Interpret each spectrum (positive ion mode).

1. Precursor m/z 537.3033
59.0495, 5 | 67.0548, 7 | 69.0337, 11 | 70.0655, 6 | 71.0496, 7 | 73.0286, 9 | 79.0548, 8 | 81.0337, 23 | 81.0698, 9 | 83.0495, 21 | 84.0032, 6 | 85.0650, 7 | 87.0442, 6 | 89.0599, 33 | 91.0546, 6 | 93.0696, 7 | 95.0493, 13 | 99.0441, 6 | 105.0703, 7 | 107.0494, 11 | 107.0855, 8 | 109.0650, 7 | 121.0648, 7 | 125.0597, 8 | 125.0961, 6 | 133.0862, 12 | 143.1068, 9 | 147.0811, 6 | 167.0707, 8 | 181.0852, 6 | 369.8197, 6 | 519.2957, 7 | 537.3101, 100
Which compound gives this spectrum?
Fragments with one fitting formula: 143.1068 C8H15O2+, 133.0862 C6H13O3+, 125.0961 C8H13O+, 109.0650 C7H9O+, 107.0855 C8H11+, 107.0494 C7H7O+, 105.0703 C8H9+, 99.0441 C5H7O2+, 95.0493 C6H7O+, 93.0696 C7H9+, 91.0546 C7H7+, 89.0599 C4H9O2+, 87.0442 C4H7O2+, 85.0650 C5H9O+, 83.0495 C5H7O+, 81.0698 C6H9+, 81.0337 C5H5O+, 79.0548 C6H7+, 73.0286 C3H5O2+, 71.0496 C4H7O+, 70.0655 C4H8N+, 69.0337 C4H5O+, 67.0548 C5H7+, 59.0495 C3H7O+. RT = 229 s

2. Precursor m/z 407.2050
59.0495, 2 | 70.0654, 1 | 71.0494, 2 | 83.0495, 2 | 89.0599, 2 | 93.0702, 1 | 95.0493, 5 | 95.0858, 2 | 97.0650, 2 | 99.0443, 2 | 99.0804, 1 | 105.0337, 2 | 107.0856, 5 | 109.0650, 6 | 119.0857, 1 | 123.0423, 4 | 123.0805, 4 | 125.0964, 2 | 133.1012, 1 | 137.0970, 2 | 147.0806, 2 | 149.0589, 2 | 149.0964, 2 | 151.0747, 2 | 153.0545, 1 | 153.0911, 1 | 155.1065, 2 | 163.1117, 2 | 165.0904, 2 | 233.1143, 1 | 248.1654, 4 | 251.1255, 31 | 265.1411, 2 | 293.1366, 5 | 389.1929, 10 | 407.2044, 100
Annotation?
Best ion formula, uncertain: C20H32NaO7+. (p = 0.61). RT = 227 s.
Fragment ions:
59.0495 C3H7O+
71.0494 C4H7O+
83.0495 C5H7O+
89.0599 C4H9O2+
93.0702 C7H9+
95.0493 C6H7O+
95.0858 C7H11+
97.0650 C6H9O+
99.0443 C5H7O2+
99.0804 C6H11O+
105.0337 C7H5O+
107.0856 C8H11+
109.0650 C7H9O+
119.0857 C9H11+
123.0423 C5H8NaO2+
123.0805 C8H11O+
125.0964 C8H13O+
133.1012 C10H13+
137.0970 C9H13O+
147.0806 C10H11O+
149.0589 C9H9O2+
149.0964 C10H13O+
151.0747 C9H11O2+
153.0545 C8H9O3+
153.0911 C9H13O2+
155.1065 C9H15O2+
163.1117 C11H15O+
165.0904 C10H13O2+
233.1143 C12H18NaO3+
251.1255 C12H20NaO4+
265.1411 C13H22NaO4+
293.1366 C14H22NaO5+
389.1929 C20H30NaO6+ loss of H2O
407.2044 precursor

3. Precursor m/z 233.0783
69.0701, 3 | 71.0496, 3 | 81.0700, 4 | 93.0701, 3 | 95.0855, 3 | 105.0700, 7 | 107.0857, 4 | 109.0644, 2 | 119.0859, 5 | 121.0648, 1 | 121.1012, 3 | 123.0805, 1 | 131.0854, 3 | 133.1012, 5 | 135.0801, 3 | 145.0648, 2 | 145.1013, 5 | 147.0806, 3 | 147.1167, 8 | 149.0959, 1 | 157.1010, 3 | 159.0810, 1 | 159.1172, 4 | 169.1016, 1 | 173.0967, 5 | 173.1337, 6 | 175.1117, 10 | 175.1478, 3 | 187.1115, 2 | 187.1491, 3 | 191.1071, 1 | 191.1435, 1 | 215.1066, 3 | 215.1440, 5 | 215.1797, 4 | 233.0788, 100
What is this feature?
Best ion formula, uncertain: C11H14NaO4+. (p = 0.59). RT = 233 s.
Fragment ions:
69.0701 C5H9+
71.0496 C4H7O+
81.0700 C6H9+
93.0701 C7H9+
95.0855 C7H11+
105.0700 C8H9+
107.0857 C8H11+
109.0644 C7H9O+
119.0859 C9H11+
121.0648 C8H9O+
121.1012 C9H13+
123.0805 C8H11O+
131.0854 C10H11+
135.0801 C9H11O+ loss of C2H3NaO3
145.0648 C10H9O+ loss of CH5NaO3
147.0806 C10H11O+ loss of CH3NaO3
149.0959 C10H13O+ loss of CHNaO3
159.0810 C11H11O+ loss of H3NaO3
233.0788 precursor

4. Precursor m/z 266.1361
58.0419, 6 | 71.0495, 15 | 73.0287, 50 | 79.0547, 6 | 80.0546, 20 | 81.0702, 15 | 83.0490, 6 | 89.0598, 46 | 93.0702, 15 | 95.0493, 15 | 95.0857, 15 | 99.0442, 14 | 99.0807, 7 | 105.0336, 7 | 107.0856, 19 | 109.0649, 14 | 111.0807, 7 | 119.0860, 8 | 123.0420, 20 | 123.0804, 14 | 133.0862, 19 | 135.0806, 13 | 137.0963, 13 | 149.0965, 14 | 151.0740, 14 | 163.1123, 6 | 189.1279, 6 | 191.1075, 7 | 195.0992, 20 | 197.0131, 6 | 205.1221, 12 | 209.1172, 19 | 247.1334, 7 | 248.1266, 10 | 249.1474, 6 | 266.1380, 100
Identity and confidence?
Ion C12H21NNaO4+, likely [M+Na]+ of C12H21NO4; structure open. Likely class: Carboxylic acids and derivatives. This scan alone may not settle the call. (p = 0.91). RT = 222 s.
Fragment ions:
71.0495 C4H7O+
73.0287 C3H5O2+
79.0547 C6H7+
81.0702 C6H9+
83.0490 C5H7O+
89.0598 C4H9O2+
93.0702 C7H9+
95.0493 C6H7O+
95.0857 C7H11+
99.0442 C5H7O2+
99.0807 C6H11O+
105.0336 C7H5O+
107.0856 C8H11+
109.0649 C7H9O+
111.0807 C7H11O+
119.0860 C9H11+
123.0420 C5H8NaO2+
123.0804 C8H11O+
133.0862 C6H13O3+
135.0806 C9H11O+
137.0963 C9H13O+
149.0965 C10H13O+
151.0740 C7H12NaO2+
163.1123 C11H15O+
191.1075 C12H15O2+ loss of H6NNaO2
195.0992 C9H16NaO3+ loss of C3H5NO
209.1172 C12H17O3+ loss of H4NNaO
248.1266 C12H19NNaO3+ loss of H2O
266.1380 precursor

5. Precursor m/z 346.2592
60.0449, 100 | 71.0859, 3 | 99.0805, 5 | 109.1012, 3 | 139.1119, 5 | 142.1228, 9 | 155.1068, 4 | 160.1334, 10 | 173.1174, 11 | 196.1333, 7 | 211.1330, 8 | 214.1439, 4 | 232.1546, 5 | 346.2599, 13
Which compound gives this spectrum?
Formula candidates: C18H36NO5+, score 0.62. Assuming C18H36NO5+: fragment formulas: 232.1546 C11H22NO4+, 214.1439 C11H20NO3+, 173.1174 C9H17O3+, 160.1334 C8H18NO2+, 142.1228 C8H16NO+, 139.1119 C9H15O+, 99.0805 C6H11O+, 60.0449 C2H6NO+. RT = 225 s

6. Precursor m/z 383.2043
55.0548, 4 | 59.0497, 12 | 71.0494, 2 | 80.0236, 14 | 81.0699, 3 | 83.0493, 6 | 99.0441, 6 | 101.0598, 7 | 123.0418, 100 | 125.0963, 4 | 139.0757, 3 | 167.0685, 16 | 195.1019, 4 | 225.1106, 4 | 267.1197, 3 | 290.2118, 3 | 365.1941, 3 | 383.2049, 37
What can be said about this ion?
Best ion formula, uncertain: C18H32NaO7+. Another ion of the same compound would help confirm this. (p = 0.59). RT = 226 s.
Fragment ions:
59.0497 C3H7O+
83.0493 C5H7O+
99.0441 C5H7O2+
101.0598 C5H9O2+
123.0418 C5H8NaO2+
167.0685 C7H12NaO3+
225.1106 C10H18NaO4+
383.2049 precursor

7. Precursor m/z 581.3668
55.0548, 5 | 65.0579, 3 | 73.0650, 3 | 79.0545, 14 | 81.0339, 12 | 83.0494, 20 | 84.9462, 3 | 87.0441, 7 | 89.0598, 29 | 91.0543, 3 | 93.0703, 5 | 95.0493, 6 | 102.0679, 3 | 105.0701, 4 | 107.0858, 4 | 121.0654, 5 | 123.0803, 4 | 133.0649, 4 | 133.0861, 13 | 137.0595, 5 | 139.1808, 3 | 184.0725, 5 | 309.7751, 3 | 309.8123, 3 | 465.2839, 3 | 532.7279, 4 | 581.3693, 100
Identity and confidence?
Best ion formula, uncertain: C32H53O9+. This scan alone may not settle the call. (p = 0.68). RT = 225 s.
Fragment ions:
55.0548 C4H7+
73.0650 C4H9O+
79.0545 C6H7+
81.0339 C5H5O+
83.0494 C5H7O+
87.0441 C4H7O2+
91.0543 C7H7+
93.0703 C7H9+
95.0493 C6H7O+
105.0701 C8H9+
107.0858 C8H11+
121.0654 C8H9O+
123.0803 C8H11O+
133.0649 C9H9O+
137.0595 C8H9O2+
184.0725 C9H12O4+•
465.2839 C26H41O7+
581.3693 precursor

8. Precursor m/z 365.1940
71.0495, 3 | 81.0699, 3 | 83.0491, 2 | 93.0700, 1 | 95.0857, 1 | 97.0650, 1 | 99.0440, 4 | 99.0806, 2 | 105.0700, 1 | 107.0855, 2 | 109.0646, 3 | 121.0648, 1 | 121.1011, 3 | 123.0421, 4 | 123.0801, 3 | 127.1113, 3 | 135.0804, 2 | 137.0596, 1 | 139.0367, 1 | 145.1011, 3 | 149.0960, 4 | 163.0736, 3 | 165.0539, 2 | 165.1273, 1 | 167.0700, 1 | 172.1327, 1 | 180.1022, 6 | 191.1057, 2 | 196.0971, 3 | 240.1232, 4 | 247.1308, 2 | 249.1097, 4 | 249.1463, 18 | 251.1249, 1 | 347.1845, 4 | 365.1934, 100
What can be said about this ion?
Best ion formula, uncertain: C18H30NaO6+. Another ion of the same compound would help confirm this. (p = 0.63). RT = 231 s.
Fragment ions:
71.0495 C4H7O+
81.0699 C6H9+
83.0491 C5H7O+
93.0700 C7H9+
95.0857 C7H11+
97.0650 C6H9O+
99.0440 C5H7O2+
99.0806 C6H11O+
105.0700 C8H9+
107.0855 C8H11+
109.0646 C7H9O+
121.0648 C8H9O+
121.1011 C9H13+
123.0421 C5H8NaO2+
123.0801 C8H11O+
127.1113 C8H15O+
135.0804 C9H11O+
137.0596 C8H9O2+
139.0367 C5H8NaO3+
145.1011 C11H13+
149.0960 C10H13O+
163.0736 C8H12NaO2+
165.0539 C9H9O3+
165.1273 C11H17O+
167.0700 C9H11O3+
247.1308 C13H20NaO3+
249.1097 C12H18NaO4+
249.1463 C13H22NaO3+
251.1249 C12H20NaO4+
347.1845 C18H28NaO5+ loss of H2O
365.1934 precursor

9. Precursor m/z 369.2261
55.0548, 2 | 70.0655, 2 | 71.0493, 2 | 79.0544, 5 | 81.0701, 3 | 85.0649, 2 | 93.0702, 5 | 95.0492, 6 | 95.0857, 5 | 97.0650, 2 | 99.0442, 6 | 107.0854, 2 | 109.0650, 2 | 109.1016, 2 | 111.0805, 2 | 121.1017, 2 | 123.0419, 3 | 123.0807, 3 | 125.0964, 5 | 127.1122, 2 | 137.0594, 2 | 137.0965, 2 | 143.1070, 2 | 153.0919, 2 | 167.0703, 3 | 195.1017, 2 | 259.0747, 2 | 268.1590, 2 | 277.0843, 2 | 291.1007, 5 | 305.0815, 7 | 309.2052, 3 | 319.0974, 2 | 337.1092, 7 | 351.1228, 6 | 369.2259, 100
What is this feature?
Losses from the precursor: C2H4O2 to 309.2052. Fragments with one fitting formula: 153.0919 C9H13O2+, 143.1070 C8H15O2+, 137.0965 C9H13O+, 127.1122 C8H15O+, 125.0964 C8H13O+, 123.0807 C8H11O+, 121.1017 C9H13+, 111.0805 C7H11O+, 109.1016 C8H13+, 109.0650 C7H9O+, 107.0854 C8H11+, 99.0442 C5H7O2+, 97.0650 C6H9O+, 95.0857 C7H11+, 95.0492 C6H7O+, 93.0702 C7H9+, 85.0649 C5H9O+, 81.0701 C6H9+, 79.0544 C6H7+, 71.0493 C4H7O+, 70.0655 C4H8N+, 55.0548 C4H7+. RT = 234 s

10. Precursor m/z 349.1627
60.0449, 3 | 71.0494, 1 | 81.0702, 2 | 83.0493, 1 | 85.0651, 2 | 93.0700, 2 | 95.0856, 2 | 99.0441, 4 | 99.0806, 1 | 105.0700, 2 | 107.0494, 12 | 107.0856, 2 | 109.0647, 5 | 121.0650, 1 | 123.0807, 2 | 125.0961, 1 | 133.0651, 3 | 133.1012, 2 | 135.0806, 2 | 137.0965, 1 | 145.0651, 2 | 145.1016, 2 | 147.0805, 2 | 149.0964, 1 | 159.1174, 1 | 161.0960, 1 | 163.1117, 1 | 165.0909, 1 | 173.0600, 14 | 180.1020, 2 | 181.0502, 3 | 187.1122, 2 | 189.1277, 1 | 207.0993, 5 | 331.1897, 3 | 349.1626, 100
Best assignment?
Best ion formula, uncertain: C17H26NaO6+. Another ion of the same compound would help confirm this. (p = 0.72). RT = 229 s.
Fragment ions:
71.0494 C4H7O+
81.0702 C6H9+
83.0493 C5H7O+
85.0651 C5H9O+
93.0700 C7H9+
95.0856 C7H11+
99.0441 C5H7O2+
99.0806 C6H11O+
105.0700 C8H9+
107.0494 C7H7O+
107.0856 C8H11+
109.0647 C7H9O+
121.0650 C8H9O+
123.0807 C8H11O+
125.0961 C8H13O+
133.0651 C9H9O+
133.1012 C10H13+
135.0806 C9H11O+
137.0965 C9H13O+
145.0651 C10H9O+
145.1016 C11H13+
147.0805 C10H11O+
149.0964 C10H13O+
159.1174 C12H15+
161.0960 C11H13O+
163.1117 C11H15O+
165.0909 C10H13O2+
173.0600 C11H9O2+
181.0502 C9H9O4+
187.1122 C13H15O+
189.1277 C13H17O+
207.0993 C10H16NaO3+
349.1626 precursor

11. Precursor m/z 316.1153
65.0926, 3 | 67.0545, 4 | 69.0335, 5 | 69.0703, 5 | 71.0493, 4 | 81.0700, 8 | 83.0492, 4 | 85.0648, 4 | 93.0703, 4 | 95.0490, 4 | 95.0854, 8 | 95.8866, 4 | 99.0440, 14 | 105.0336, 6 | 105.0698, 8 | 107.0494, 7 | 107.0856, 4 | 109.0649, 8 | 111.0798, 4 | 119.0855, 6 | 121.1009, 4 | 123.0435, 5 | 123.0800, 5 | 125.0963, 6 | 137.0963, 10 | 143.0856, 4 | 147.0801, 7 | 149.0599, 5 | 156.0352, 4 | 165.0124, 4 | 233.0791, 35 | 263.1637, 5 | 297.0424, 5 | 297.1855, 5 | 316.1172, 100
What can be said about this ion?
Best ion formula, uncertain: C15H19NNaO5+. (p = 0.56). RT = 223 s.
Fragment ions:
67.0545 C5H7+
69.0335 C4H5O+
69.0703 C5H9+
71.0493 C4H7O+
81.0700 C6H9+
83.0492 C5H7O+
85.0648 C5H9O+
93.0703 C7H9+
95.0490 C6H7O+
95.0854 C7H11+
99.0440 C5H7O2+
105.0336 C7H5O+
105.0698 C8H9+
107.0494 C7H7O+
107.0856 C8H11+
109.0649 C7H9O+
111.0798 C7H11O+
119.0855 C9H11+
121.1009 C9H13+
123.0435 C7H7O2+
123.0800 C8H11O+
125.0963 C8H13O+
137.0963 C9H13O+
143.0856 C11H11+
147.0801 C10H11O+
149.0599 C9H9O2+
233.0791 C11H14NaO4+ loss of C4H5NO
316.1172 precursor

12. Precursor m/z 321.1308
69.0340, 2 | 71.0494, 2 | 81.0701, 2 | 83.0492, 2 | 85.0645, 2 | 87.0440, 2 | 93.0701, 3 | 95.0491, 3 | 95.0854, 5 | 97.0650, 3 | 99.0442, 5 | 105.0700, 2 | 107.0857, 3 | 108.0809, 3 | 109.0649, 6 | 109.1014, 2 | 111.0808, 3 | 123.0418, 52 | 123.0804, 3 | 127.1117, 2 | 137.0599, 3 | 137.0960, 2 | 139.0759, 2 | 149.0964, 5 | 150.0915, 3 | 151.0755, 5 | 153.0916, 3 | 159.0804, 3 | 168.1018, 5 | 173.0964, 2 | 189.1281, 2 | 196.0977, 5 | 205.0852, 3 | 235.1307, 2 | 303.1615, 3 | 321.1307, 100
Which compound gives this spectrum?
Ion C15H22NaO6+, likely [M+Na]+ of C15H22O6; structure open. (p = 0.78). RT = 227 s.
Fragment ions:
69.0340 C4H5O+
81.0701 C6H9+
85.0645 C5H9O+
87.0440 C4H7O2+
93.0701 C7H9+
95.0491 C6H7O+
95.0854 C7H11+
97.0650 C6H9O+
99.0442 C5H7O2+
105.0700 C8H9+
107.0857 C8H11+
109.0649 C7H9O+
109.1014 C8H13+
111.0808 C7H11O+
123.0418 C5H8NaO2+
123.0804 C8H11O+
137.0599 C8H9O2+
139.0759 C8H11O2+
149.0964 C10H13O+
151.0755 C9H11O2+
153.0916 C9H13O2+
159.0804 C11H11O+
189.1281 C13H17O+
205.0852 C12H13O3+
321.1307 precursor

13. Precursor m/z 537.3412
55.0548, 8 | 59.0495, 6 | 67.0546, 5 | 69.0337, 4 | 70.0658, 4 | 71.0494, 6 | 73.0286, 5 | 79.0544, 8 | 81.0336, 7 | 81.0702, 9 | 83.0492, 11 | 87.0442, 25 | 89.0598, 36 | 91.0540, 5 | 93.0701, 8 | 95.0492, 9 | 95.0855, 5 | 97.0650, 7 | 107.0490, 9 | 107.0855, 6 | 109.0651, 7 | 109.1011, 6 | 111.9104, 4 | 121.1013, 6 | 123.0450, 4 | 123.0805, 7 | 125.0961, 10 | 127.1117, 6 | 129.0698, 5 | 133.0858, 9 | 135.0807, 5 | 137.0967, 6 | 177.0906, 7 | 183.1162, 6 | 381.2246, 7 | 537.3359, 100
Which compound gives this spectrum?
Fragments with one fitting formula: 137.0967 C9H13O+, 135.0807 C9H11O+, 129.0698 C10H9+, 123.0805 C8H11O+, 121.1013 C9H13+, 109.1011 C8H13+, 109.0651 C7H9O+, 107.0855 C8H11+, 97.0650 C6H9O+, 95.0855 C7H11+, 95.0492 C6H7O+, 93.0701 C7H9+, 91.0540 C7H7+, 89.0598 C4H9O2+, 87.0442 C4H7O2+, 83.0492 C5H7O+, 81.0702 C6H9+, 81.0336 C5H5O+, 79.0544 C6H7+, 73.0286 C3H5O2+, 71.0494 C4H7O+, 70.0658 C4H8N+, 69.0337 C4H5O+, 67.0546 C5H7+, 59.0495 C3H7O+, 55.0548 C4H7+. RT = 232 s

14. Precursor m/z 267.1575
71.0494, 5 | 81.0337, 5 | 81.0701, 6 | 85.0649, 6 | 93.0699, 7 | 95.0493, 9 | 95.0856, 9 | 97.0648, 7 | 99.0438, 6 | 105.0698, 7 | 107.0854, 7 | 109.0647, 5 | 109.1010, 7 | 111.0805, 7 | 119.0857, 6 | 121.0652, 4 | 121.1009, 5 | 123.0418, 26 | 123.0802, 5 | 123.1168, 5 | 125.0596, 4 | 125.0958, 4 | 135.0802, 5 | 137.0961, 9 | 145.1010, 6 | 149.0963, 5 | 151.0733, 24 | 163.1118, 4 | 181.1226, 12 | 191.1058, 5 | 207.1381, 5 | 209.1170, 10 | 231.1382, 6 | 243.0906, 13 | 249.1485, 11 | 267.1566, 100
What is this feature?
Losses from the precursor: H2O to 249.1485, C6H10O4 to 121.1009. Fragments with one fitting formula: 149.0963 C10H13O+, 145.1010 C11H13+, 123.1168 C9H15+, 121.1009 C9H13+, 121.0652 C8H9O+, 119.0857 C9H11+, 111.0805 C7H11O+, 109.1010 C8H13+, 107.0854 C8H11+, 105.0698 C8H9+, 97.0648 C6H9O+, 95.0856 C7H11+, 95.0493 C6H7O+, 93.0699 C7H9+, 85.0649 C5H9O+, 81.0701 C6H9+, 81.0337 C5H5O+, 71.0494 C4H7O+. RT = 224 s

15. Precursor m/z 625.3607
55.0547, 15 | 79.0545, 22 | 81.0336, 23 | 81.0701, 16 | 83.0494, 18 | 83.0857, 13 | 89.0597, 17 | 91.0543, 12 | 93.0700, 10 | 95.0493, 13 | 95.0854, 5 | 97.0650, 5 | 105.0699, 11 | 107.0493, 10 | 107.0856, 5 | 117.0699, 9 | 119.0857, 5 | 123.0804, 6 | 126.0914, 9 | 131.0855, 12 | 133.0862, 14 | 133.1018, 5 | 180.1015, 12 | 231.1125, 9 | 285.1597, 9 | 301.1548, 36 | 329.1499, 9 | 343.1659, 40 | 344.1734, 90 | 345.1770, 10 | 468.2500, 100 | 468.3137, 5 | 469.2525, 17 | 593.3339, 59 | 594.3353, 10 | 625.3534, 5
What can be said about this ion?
Ion C34H49N4O7+, likely [M+H]+ of C34H48N4O7; structure open. Likely class: Tetrapyrroles and derivatives. This scan alone may not settle the call. (p = 0.89). RT = 230 s.
Fragment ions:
55.0547 C4H7+
79.0545 C6H7+
81.0336 C5H5O+
81.0701 C6H9+
83.0494 C5H7O+
83.0857 C6H11+
91.0543 C7H7+
93.0700 C7H9+
95.0493 C6H7O+
95.0854 C7H11+
97.0650 C6H9O+
105.0699 C8H9+
107.0493 C7H7O+
107.0856 C8H11+
117.0699 C9H9+
119.0857 C9H11+
123.0804 C8H11O+
126.0914 C7H12NO+
131.0855 C10H11+
133.1018 C10H13+
180.1015 C10H14NO2+
231.1125 C13H15N2O2+
285.1597 C17H21N2O2+
301.1548 C17H21N2O3+
329.1499 C18H21N2O4+
343.1659 C19H23N2O4+
344.1734 C19H24N2O4+•
468.2500 C26H34N3O5+
593.3339 C33H45N4O6+ loss of CH4O
625.3534 precursor

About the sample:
Species: Homo sapiens
Instrument: Q Exactive
Sample metadata: extract: 50% methanol; swab type: S2; material: feces; method: C18 RP-UHPLC Q Exactive positive
Title: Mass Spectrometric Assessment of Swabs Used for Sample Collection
Tags: Swab, metabolomics, GNPS, feces
Repository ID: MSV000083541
